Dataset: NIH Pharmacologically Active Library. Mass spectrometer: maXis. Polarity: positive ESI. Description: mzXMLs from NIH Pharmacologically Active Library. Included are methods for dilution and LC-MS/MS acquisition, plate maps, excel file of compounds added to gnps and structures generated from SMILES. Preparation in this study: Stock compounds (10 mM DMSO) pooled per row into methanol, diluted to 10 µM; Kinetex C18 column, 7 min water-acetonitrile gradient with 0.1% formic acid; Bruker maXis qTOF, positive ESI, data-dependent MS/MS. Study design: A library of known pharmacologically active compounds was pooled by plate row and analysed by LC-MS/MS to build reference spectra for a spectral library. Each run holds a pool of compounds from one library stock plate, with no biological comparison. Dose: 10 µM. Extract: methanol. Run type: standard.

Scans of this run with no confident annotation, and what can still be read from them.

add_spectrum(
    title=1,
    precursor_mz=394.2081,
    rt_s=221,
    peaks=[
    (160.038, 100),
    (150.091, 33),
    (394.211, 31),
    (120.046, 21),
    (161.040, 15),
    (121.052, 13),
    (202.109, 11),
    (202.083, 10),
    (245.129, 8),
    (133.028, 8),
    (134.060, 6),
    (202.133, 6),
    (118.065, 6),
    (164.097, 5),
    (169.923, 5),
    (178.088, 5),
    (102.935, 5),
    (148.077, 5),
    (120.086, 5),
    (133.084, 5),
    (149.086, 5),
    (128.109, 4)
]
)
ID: [M+H]+ of C23H27N3O3; best candidate, uncertain: COc1ccccc1N1CCN(CCCCN2C(=O)c3ccccc3C2=O)CC1. Class: Diazinanes.
Fragment ions: 394.211 C23H28N3O3+ precursor | 245.129 C14H17N2O2+ | 202.133 C12H16N3+ | 202.083 C12H12NO2+ | 160.038 C9H6NO2+ | 150.091 C9H12NO+ | 134.060 C8H8NO+ | 133.028 C8H5O2+ | 120.046 C7H6NO+ | 118.065 C8H8N+
Candidates for C23H27N3O3 [M+H]+, with the chance of each: 56% COc1ccccc1N1CCN(CCCCN2C(=O)c3ccccc3C2=O)CC1 | 44% other

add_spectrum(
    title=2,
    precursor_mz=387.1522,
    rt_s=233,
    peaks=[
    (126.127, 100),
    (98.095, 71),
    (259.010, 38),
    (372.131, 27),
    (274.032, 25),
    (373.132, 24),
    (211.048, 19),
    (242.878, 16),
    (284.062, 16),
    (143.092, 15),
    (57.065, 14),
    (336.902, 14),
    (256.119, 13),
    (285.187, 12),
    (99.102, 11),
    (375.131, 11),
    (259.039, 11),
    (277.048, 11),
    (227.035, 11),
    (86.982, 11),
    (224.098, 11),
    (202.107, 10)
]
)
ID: [M+H]+ of C21H26N2OS2; best candidate, uncertain: mesoridazine, CN1CCCCC1CCN1c2ccccc2Sc2ccc([S+](C)[O-])cc21. Class: Benzothiazines.
Fragment ions: 277.048 C13H13N2OS2+ | 274.032 C14H12NOS2+ | 256.119 C13H22NS2+ | 126.127 C8H16N+ | 98.095 C6H12N+
Candidates for C21H26N2OS2 [M+H]+, with the chance of each: 56% mesoridazine, CN1CCCCC1CCN1c2ccccc2Sc2ccc([S+](C)[O-])cc21 | 20% CSc1ccc2c(c1)N(CCC1CCCCN1C)c1ccccc1[S+]2[O-] | 24% other

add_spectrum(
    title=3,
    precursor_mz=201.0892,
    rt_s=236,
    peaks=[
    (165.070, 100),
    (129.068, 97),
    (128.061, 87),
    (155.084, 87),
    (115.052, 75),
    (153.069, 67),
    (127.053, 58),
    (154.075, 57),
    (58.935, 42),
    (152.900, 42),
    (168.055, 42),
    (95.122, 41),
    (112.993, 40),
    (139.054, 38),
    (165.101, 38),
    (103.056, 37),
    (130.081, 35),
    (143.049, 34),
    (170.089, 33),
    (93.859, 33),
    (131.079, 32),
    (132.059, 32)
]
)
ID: Best ion formula, uncertain: C13H13O2+.
Fragment ions: 165.070 C13H9+ (2 H2O lost) | 155.084 C12H11+ (CH2O2 lost) | 153.069 C12H9+ (CH4O2 lost) | 143.049 C10H7O+ (C3H6O lost) | 139.054 C11H7+ (C2H6O2 lost) | 129.068 C10H9+ (C3H4O2 lost) | 127.053 C10H7+ (C3H6O2 lost) | 115.052 C9H7+ (C4H6O2 lost) | 103.056 C8H7+ (C5H6O2 lost)
Candidates for C13H12O2 [M+H]+, with the chance of each: 25% 2-(naphthalen-1-yloxymethyl)oxirane, c1ccc2c(OCC3CO3)cccc2c1 | 9% Goniothalamin, O=C1C=CCC(C=Cc2ccccc2)O1 | 3% 2-phenyl-5-oxaspiro[2.5]oct-7-en-4-one, O=C1OCC=CC12CC2c1ccccc1 | 63% other
